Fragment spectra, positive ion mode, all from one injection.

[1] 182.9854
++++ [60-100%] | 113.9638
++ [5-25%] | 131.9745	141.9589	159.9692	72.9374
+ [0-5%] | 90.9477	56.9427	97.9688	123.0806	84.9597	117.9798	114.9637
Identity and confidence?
Reads as inorganic or metal-containing ion. Estimated probability 0.80. It comes off at 5.1 min.

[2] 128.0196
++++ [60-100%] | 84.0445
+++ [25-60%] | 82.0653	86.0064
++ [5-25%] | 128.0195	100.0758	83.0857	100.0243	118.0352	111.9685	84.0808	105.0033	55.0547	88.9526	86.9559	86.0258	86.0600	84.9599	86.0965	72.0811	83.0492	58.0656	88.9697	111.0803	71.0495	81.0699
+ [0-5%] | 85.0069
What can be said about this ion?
Mass differences fit CO to 100.0243. Formula: undetermined. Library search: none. It comes off at 5.1 min.

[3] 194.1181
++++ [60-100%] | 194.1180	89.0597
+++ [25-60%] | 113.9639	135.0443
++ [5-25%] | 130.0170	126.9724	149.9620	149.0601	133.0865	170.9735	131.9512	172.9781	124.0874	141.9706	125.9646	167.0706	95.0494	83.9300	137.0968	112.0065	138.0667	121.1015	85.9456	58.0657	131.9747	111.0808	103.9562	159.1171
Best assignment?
Composition C11H16NO2+; not identified further. A better scan would help confirm this. It comes off at 5.1 min.
